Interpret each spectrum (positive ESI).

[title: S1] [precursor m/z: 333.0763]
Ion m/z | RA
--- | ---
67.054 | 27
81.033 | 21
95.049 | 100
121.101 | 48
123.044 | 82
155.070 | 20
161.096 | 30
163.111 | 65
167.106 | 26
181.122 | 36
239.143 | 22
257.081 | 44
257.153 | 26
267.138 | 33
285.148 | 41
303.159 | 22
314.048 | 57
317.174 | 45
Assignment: Best ion formula, uncertain: C20H13O5+. A better scan would help confirm this. Eluted at 286 s.

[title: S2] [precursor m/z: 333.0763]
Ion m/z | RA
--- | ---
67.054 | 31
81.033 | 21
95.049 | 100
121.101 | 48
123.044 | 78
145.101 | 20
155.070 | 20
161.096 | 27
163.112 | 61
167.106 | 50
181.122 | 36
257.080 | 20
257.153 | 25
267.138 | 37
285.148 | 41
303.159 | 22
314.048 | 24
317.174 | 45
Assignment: Best ion formula, uncertain: C20H13O5+. A better scan would help confirm this. Eluted at 287 s.

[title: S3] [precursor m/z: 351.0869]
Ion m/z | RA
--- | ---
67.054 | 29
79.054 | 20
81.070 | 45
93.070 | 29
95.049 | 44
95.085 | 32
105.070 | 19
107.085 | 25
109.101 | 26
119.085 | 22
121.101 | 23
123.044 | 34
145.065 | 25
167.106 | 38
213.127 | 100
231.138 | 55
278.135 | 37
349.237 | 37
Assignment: Best ion formula, uncertain: C15H20NaO6S+. Estimated probability 0.61. Eluted at 286 s.
Peaks:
  67.054: C5H7+
  79.054: C6H7+
  81.070: C6H9+
  93.070: C7H9+
  95.049: C6H7O+
  95.085: C7H11+
  105.070: C8H9+
  107.085: C8H11+
  109.101: C8H13+
  119.085: C9H11+
  121.101: C9H13+
  123.044: C7H7O2+
  145.065: C10H9O+
  167.106: C10H15O2+

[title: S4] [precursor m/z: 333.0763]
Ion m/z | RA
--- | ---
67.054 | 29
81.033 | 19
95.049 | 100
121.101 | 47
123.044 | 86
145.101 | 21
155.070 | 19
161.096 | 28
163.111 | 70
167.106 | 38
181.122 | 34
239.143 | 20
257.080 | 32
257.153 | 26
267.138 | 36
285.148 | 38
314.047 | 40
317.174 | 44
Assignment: Best ion formula, uncertain: C20H13O5+. A better scan would help confirm this. Eluted at 286 s.

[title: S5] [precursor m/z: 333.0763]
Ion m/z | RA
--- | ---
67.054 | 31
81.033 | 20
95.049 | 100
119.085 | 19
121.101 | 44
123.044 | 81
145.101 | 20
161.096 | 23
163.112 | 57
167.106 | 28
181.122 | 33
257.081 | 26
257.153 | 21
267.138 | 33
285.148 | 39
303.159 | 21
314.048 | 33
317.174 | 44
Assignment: Best ion formula, uncertain: C20H13O5+. A better scan would help confirm this. Eluted at 286 s.

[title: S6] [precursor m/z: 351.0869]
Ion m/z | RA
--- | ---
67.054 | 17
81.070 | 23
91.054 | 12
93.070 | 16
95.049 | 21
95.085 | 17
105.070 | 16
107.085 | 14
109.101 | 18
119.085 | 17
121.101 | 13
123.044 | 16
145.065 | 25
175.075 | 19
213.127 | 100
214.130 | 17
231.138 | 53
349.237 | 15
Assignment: Best ion formula, uncertain: C15H20NaO6S+. Estimated probability 0.61. Eluted at 285 s.
Peaks:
  67.054: C5H7+
  81.070: C6H9+
  91.054: C7H7+
  93.070: C7H9+
  95.049: C6H7O+
  95.085: C7H11+
  105.070: C8H9+
  107.085: C8H11+
  109.101: C8H13+
  119.085: C9H11+
  121.101: C9H13+
  123.044: C7H7O2+
  145.065: C10H9O+
  175.075: C11H11O2+

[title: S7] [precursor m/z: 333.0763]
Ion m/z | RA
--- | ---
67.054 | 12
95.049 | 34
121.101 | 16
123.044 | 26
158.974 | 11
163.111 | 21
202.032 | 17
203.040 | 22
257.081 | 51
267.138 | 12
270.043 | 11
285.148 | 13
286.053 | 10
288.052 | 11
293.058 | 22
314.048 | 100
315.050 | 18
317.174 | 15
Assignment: Best ion formula, uncertain: C20H13O5+. A better scan would help confirm this. Some main peaks are unassigned, so the spectrum may be mixed. Eluted at 285 s.

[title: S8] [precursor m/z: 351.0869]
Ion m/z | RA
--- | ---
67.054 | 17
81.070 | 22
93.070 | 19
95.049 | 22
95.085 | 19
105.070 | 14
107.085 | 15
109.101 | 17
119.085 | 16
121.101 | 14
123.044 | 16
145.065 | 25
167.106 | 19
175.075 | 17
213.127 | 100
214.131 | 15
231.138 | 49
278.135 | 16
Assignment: Best ion formula, uncertain: C15H20NaO6S+. Estimated probability 0.61. Eluted at 286 s.
Peaks:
  67.054: C5H7+
  81.070: C6H9+
  93.070: C7H9+
  95.049: C6H7O+
  95.085: C7H11+
  105.070: C8H9+
  107.085: C8H11+
  109.101: C8H13+
  119.085: C9H11+
  121.101: C9H13+
  123.044: C7H7O2+
  145.065: C10H9O+
  167.106: C10H15O2+
  175.075: C11H11O2+

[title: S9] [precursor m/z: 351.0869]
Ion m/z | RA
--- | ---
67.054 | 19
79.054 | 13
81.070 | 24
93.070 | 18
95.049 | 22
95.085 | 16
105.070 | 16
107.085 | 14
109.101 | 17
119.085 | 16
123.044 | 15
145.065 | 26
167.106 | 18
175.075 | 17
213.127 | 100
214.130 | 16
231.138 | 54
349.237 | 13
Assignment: Best ion formula, uncertain: C15H20NaO6S+. Estimated probability 0.61. Eluted at 286 s.
Peaks:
  67.054: C5H7+
  79.054: C6H7+
  81.070: C6H9+
  93.070: C7H9+
  95.049: C6H7O+
  95.085: C7H11+
  105.070: C8H9+
  107.085: C8H11+
  109.101: C8H13+
  119.085: C9H11+
  123.044: C7H7O2+
  145.065: C10H9O+
  167.106: C10H15O2+
  175.075: C11H11O2+

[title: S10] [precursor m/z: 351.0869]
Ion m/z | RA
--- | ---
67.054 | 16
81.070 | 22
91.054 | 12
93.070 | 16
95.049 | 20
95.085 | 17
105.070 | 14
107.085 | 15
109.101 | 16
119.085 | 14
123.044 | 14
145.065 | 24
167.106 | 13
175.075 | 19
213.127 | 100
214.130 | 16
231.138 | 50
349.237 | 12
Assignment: Best ion formula, uncertain: C15H20NaO6S+. Estimated probability 0.61. Eluted at 285 s.
Peaks:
  67.054: C5H7+
  81.070: C6H9+
  91.054: C7H7+
  93.070: C7H9+
  95.049: C6H7O+
  95.085: C7H11+
  105.070: C8H9+
  107.085: C8H11+
  109.101: C8H13+
  119.085: C9H11+
  123.044: C7H7O2+
  145.065: C10H9O+
  167.106: C10H15O2+
  175.075: C11H11O2+

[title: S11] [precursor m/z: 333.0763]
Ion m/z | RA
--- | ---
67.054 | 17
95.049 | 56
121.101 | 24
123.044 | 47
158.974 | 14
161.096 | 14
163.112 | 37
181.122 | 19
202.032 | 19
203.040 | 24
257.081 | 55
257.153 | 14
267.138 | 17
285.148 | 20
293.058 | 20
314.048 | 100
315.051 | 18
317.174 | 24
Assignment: Best ion formula, uncertain: C20H13O5+. A better scan would help confirm this. Some main peaks are unassigned, so the spectrum may be mixed. Eluted at 285 s.

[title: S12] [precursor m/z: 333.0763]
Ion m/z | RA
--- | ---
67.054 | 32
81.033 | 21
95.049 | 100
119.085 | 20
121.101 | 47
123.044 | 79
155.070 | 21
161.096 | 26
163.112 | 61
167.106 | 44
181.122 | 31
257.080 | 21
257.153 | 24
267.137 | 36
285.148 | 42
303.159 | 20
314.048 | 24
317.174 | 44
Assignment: Best ion formula, uncertain: C20H13O5+. A better scan would help confirm this. Eluted at 286 s.

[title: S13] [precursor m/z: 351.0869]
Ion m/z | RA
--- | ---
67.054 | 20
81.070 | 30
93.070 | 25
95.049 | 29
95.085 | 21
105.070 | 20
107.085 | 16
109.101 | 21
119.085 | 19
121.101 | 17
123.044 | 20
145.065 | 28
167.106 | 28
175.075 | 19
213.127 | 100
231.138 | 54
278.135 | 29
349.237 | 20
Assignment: Best ion formula, uncertain: C15H20NaO6S+. Estimated probability 0.61. Eluted at 286 s.
Peaks:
  67.054: C5H7+
  81.070: C6H9+
  93.070: C7H9+
  95.049: C6H7O+
  95.085: C7H11+
  105.070: C8H9+
  107.085: C8H11+
  109.101: C8H13+
  119.085: C9H11+
  121.101: C9H13+
  123.044: C7H7O2+
  145.065: C10H9O+
  167.106: C10H15O2+
  175.075: C11H11O2+

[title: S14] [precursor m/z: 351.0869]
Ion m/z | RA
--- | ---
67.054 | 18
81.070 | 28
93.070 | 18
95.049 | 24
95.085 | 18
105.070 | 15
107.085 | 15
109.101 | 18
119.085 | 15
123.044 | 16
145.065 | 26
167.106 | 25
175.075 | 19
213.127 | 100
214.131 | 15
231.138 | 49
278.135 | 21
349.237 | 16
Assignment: Best ion formula, uncertain: C15H20NaO6S+. Estimated probability 0.61. Eluted at 286 s.
Peaks:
  67.054: C5H7+
  81.070: C6H9+
  93.070: C7H9+
  95.049: C6H7O+
  95.085: C7H11+
  105.070: C8H9+
  107.085: C8H11+
  109.101: C8H13+
  119.085: C9H11+
  123.044: C7H7O2+
  145.065: C10H9O+
  167.106: C10H15O2+
  175.075: C11H11O2+

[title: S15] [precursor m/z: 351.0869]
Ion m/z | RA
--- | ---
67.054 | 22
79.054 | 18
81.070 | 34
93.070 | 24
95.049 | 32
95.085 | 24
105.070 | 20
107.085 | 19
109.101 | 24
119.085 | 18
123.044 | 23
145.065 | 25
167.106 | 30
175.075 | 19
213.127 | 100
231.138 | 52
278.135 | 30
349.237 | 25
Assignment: Best ion formula, uncertain: C15H20NaO6S+. Estimated probability 0.61. Eluted at 286 s.
Peaks:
  67.054: C5H7+
  79.054: C6H7+
  81.070: C6H9+
  93.070: C7H9+
  95.049: C6H7O+
  95.085: C7H11+
  105.070: C8H9+
  107.085: C8H11+
  109.101: C8H13+
  119.085: C9H11+
  123.044: C7H7O2+
  145.065: C10H9O+
  167.106: C10H15O2+
  175.075: C11H11O2+

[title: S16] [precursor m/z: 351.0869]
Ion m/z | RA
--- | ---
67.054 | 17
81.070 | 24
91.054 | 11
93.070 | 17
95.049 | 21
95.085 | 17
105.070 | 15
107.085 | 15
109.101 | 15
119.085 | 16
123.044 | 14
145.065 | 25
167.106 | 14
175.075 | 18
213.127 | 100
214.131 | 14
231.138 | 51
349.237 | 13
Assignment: Best ion formula, uncertain: C15H20NaO6S+. Estimated probability 0.61. Eluted at 285 s.
Peaks:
  67.054: C5H7+
  81.070: C6H9+
  91.054: C7H7+
  93.070: C7H9+
  95.049: C6H7O+
  95.085: C7H11+
  105.070: C8H9+
  107.085: C8H11+
  109.101: C8H13+
  119.085: C9H11+
  123.044: C7H7O2+
  145.065: C10H9O+
  167.106: C10H15O2+
  175.075: C11H11O2+

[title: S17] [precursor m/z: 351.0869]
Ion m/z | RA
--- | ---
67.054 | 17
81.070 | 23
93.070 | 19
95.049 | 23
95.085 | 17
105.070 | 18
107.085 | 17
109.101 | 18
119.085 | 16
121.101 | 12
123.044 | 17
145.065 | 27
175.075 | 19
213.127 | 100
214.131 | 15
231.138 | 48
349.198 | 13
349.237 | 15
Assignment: Best ion formula, uncertain: C15H20NaO6S+. Estimated probability 0.61. Eluted at 285 s.
Peaks:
  67.054: C5H7+
  81.070: C6H9+
  93.070: C7H9+
  95.049: C6H7O+
  95.085: C7H11+
  105.070: C8H9+
  107.085: C8H11+
  109.101: C8H13+
  119.085: C9H11+
  121.101: C9H13+
  123.044: C7H7O2+
  145.065: C10H9O+
  175.075: C11H11O2+

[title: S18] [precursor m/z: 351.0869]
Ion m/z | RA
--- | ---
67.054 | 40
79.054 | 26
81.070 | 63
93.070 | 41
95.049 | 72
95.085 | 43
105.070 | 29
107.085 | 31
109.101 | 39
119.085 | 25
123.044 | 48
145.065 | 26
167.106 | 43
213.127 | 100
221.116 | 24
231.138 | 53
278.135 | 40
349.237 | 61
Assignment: Best ion formula, uncertain: C15H20NaO6S+. Estimated probability 0.61. Eluted at 287 s.
Peaks:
  67.054: C5H7+
  79.054: C6H7+
  81.070: C6H9+
  93.070: C7H9+
  95.049: C6H7O+
  95.085: C7H11+
  105.070: C8H9+
  107.085: C8H11+
  109.101: C8H13+
  119.085: C9H11+
  123.044: C7H7O2+
  145.065: C10H9O+
  167.106: C10H15O2+
  221.116: C13H17O3+

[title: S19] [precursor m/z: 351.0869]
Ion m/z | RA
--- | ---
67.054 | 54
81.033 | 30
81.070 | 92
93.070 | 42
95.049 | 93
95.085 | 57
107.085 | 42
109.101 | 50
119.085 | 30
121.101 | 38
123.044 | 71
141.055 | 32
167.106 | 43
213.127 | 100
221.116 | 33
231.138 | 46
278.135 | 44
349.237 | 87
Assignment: Best ion formula, uncertain: C15H20NaO6S+. Estimated probability 0.61. Eluted at 287 s.
Peaks:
  67.054: C5H7+
  81.033: C5H5O+
  81.070: C6H9+
  93.070: C7H9+
  95.049: C6H7O+
  95.085: C7H11+
  107.085: C8H11+
  109.101: C8H13+
  119.085: C9H11+
  121.101: C9H13+
  123.044: C7H7O2+
  141.055: C7H9O3+
  167.106: C10H15O2+
  221.116: C13H17O3+

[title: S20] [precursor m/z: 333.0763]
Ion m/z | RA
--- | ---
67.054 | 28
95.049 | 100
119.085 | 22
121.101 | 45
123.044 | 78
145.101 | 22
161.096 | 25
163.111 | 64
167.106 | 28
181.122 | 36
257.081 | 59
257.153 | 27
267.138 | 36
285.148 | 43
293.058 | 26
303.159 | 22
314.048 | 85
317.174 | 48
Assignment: Best ion formula, uncertain: C20H13O5+. A better scan would help confirm this. Some main peaks are unassigned, so the spectrum may be mixed. Eluted at 285 s.

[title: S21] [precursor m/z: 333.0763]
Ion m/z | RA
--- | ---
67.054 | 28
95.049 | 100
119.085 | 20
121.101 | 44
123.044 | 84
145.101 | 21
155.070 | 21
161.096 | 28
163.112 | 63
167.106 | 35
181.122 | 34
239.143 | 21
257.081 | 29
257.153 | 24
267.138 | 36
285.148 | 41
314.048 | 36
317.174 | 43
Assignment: Best ion formula, uncertain: C20H13O5+. A better scan would help confirm this. Eluted at 286 s.

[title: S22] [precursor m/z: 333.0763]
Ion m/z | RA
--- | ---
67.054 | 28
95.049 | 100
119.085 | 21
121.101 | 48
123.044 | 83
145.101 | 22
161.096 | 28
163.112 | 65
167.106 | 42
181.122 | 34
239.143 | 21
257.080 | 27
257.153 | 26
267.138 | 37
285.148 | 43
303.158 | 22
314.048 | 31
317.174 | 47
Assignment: Best ion formula, uncertain: C20H13O5+. A better scan would help confirm this. Eluted at 286 s.

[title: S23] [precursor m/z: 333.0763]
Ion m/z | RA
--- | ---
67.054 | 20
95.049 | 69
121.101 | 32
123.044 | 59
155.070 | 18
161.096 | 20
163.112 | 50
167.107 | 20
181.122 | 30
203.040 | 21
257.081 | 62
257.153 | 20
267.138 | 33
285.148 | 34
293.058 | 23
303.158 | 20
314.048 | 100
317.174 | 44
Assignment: Best ion formula, uncertain: C20H13O5+. A better scan would help confirm this. Some main peaks are unassigned, so the spectrum may be mixed. Eluted at 285 s.

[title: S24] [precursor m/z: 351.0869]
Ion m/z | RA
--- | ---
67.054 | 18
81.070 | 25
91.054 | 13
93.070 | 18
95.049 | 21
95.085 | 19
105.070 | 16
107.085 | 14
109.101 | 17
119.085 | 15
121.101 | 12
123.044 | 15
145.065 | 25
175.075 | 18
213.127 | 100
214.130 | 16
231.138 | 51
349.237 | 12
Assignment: Best ion formula, uncertain: C15H20NaO6S+. Estimated probability 0.61. Eluted at 285 s.
Peaks:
  67.054: C5H7+
  81.070: C6H9+
  91.054: C7H7+
  93.070: C7H9+
  95.049: C6H7O+
  95.085: C7H11+
  105.070: C8H9+
  107.085: C8H11+
  109.101: C8H13+
  119.085: C9H11+
  121.101: C9H13+
  123.044: C7H7O2+
  145.065: C10H9O+
  175.075: C11H11O2+

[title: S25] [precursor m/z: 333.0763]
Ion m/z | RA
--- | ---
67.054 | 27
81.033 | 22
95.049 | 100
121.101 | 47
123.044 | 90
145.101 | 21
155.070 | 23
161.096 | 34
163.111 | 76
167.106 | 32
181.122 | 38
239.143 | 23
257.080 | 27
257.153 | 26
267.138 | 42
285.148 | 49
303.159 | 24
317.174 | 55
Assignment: Best ion formula, uncertain: C20H13O5+. A better scan would help confirm this. Eluted at 287 s.

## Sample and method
MS platform: Q Exactive
Study design: Nearly 200 Alternaria isolates from a citizen-science soil collection were cultured in duplicate on Cheerios solid medium and extracted with ethyl acetate. LC-MS/MS profiling was used to assess chemical feature and scaffold diversity across ITS-based clades.
Sample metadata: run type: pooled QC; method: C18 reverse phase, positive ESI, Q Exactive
Title: Chemical and Genetic Fungal Diversity
